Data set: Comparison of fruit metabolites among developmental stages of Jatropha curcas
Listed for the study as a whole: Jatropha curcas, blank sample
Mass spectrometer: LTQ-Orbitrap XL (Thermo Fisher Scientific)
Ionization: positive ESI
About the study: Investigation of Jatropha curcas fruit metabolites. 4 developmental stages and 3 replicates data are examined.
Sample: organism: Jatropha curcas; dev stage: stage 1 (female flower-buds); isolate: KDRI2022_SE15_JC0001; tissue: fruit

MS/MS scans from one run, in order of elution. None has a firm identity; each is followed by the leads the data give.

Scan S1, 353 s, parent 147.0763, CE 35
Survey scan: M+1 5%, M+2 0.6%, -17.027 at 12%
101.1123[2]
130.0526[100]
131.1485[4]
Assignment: Ion formula C5H11N2O3+; adduct and structure open. A better scan would help confirm this.

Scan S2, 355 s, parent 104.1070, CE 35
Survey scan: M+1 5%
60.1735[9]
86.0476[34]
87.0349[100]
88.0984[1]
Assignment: Ion formula probably C5H14NO+. A better scan would help confirm this. Much of the strong signal is not assigned to this ion.

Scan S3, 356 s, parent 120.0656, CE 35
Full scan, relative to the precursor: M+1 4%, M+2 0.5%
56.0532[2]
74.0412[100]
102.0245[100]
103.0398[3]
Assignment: Ion formula probably C4H10NO3+. A better scan would help confirm this. Much of the strong signal is not assigned to this ion.

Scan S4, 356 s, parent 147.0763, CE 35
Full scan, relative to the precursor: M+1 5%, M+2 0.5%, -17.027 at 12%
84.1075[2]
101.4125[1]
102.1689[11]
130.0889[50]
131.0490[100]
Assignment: Ion formula probably C5H11N2O3+. A better scan would help confirm this. Much of the strong signal is not assigned to this ion.

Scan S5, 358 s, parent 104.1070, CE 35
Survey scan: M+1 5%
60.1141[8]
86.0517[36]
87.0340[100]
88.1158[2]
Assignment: Ion formula probably C5H14NO+. A better scan would help confirm this. Much of the strong signal is not assigned to this ion.

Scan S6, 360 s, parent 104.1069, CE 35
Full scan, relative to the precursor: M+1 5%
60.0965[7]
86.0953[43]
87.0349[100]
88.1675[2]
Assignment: Ion formula probably C5H14NO+. A better scan would help confirm this. Much of the strong signal is not assigned to this ion.

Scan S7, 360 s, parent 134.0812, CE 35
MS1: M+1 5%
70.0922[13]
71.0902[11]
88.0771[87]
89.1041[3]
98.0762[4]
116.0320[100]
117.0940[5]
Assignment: Ion formula C5H12NO3+; adduct and structure open. Much of the strong signal is not assigned to this ion.

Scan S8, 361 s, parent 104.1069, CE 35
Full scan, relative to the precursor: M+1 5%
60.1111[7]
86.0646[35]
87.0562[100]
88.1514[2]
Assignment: Ion formula C5H14NO+; adduct and structure open. A better scan would help confirm this. Much of the strong signal is not assigned to this ion.

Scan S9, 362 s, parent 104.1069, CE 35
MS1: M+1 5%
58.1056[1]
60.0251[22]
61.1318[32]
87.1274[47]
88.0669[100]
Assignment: Ion formula C5H14NO+; adduct and structure open. A better scan would help confirm this. Much of the strong signal is not assigned to this ion.

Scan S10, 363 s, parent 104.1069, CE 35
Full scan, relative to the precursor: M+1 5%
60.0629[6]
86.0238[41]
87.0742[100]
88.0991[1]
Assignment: Ion formula probably C5H14NO+. A better scan would help confirm this. Much of the strong signal is not assigned to this ion.

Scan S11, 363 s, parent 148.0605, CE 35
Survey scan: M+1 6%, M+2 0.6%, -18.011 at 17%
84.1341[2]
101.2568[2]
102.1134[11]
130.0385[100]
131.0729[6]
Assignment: Ion formula C5H10NO4+; adduct and structure open. A better scan would help confirm this. Much of the strong signal is not assigned to this ion.

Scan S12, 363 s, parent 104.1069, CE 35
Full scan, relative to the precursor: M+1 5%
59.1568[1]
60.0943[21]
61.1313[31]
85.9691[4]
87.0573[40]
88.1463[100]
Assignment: Ion formula C5H14NO+; adduct and structure open. A better scan would help confirm this. Much of the strong signal is not assigned to this ion.

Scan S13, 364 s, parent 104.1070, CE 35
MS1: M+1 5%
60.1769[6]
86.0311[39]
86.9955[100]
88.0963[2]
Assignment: Ion formula C5H14NO+; adduct and structure open. A better scan would help confirm this. Much of the strong signal is not assigned to this ion.

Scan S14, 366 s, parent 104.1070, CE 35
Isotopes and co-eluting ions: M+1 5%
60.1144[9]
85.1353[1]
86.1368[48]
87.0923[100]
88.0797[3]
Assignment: Ion formula probably C5H14NO+. A better scan would help confirm this. Much of the strong signal is not assigned to this ion.

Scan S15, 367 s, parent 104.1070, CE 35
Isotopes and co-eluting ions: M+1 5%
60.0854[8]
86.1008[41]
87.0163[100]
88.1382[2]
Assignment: Ion formula probably C5H14NO+. A better scan would help confirm this. Much of the strong signal is not assigned to this ion.

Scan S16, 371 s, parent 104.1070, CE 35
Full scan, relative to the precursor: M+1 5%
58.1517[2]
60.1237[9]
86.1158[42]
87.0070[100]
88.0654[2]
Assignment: Ion formula probably C5H14NO+. A better scan would help confirm this. Much of the strong signal is not assigned to this ion.

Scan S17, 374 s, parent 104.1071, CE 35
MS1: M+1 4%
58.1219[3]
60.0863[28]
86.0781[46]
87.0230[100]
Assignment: Ion formula probably C5H14NO+. A better scan would help confirm this. Much of the strong signal is not assigned to this ion.

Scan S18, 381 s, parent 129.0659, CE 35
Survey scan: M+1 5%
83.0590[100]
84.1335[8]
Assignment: Ion formula C5H9N2O2+; adduct and structure open. A better scan would help confirm this.
Peaks: 83.0590 = C4H7N2+ loss of CH2O2

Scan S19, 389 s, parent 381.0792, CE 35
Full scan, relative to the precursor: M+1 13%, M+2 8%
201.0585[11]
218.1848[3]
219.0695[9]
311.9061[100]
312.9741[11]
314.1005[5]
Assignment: Reads as inorganic or metal-containing ion. A better scan would help confirm this.

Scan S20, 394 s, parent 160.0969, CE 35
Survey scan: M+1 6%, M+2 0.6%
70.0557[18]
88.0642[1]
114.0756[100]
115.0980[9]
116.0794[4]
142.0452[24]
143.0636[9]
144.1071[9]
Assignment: Ion formula C7H14NO3+; adduct and structure open. A better scan would help confirm this. Much of the strong signal is not assigned to this ion.

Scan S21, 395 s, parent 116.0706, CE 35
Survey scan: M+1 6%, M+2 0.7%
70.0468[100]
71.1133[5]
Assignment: Ion formula probably C5H10NO2+. A better scan would help confirm this. Much of the strong signal is not assigned to this ion.

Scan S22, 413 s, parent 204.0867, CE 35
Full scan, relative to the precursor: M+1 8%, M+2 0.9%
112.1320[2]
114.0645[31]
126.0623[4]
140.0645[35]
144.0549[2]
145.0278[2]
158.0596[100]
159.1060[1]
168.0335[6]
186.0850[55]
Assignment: Ion formula probably C8H14NO5+. Another ion of the same compound would help confirm this. Much of the strong signal is not assigned to this ion.

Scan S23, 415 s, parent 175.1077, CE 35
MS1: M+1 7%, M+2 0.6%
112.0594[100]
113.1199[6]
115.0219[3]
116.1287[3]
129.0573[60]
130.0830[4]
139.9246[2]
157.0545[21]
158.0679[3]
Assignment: Ion formula probably C7H15N2O3+. A better scan would help confirm this. Much of the strong signal is not assigned to this ion.

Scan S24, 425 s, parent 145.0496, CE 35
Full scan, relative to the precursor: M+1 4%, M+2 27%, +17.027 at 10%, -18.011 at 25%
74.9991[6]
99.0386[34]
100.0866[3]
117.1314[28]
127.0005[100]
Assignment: Ion formula probably C6H9O4+. A better scan would help confirm this. Much of the strong signal is not assigned to this ion.

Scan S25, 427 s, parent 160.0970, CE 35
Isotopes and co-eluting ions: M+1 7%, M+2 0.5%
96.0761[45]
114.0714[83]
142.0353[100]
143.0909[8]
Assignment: Ion formula probably C7H14NO3+. A better scan would help confirm this. Much of the strong signal is not assigned to this ion.

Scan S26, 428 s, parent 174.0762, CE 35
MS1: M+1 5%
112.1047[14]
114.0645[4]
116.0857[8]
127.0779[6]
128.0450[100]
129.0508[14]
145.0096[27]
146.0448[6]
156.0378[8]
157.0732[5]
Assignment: Ion formula probably C7H12NO4+. A better scan would help confirm this. Much of the strong signal is not assigned to this ion.

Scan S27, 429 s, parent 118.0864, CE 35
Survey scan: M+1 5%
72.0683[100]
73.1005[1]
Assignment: Ion formula probably C5H12NO2+. A better scan would help confirm this. Much of the strong signal is not assigned to this ion.

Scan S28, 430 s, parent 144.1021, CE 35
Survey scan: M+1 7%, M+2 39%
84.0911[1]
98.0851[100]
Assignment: Ion formula probably C7H14NO2+. Much of the strong signal is not assigned to this ion.

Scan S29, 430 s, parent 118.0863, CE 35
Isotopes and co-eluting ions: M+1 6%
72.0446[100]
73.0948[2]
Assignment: Ion formula probably C5H12NO2+. A better scan would help confirm this.
Peaks: 72.0446 = C3H6NO+ loss of C2H6O

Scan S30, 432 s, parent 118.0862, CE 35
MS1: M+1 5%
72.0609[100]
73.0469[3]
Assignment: Ion formula probably C5H12NO2+. Much of the strong signal is not assigned to this ion.

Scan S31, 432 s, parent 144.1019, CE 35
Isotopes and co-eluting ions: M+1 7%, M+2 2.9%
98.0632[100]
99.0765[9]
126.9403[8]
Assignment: Ion formula probably C7H14NO2+. Much of the strong signal is not assigned to this ion.

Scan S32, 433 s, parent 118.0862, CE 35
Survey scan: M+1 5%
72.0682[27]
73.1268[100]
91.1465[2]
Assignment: Ion formula probably C5H12NO2+. A better scan would help confirm this. Much of the strong signal is not assigned to this ion.

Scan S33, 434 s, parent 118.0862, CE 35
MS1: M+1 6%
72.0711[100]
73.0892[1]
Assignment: Ion formula probably C5H12NO2+. A better scan would help confirm this. Much of the strong signal is not assigned to this ion.

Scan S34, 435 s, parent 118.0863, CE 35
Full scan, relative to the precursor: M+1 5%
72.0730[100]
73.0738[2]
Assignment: Ion formula probably C5H12NO2+. A better scan would help confirm this. Much of the strong signal is not assigned to this ion.
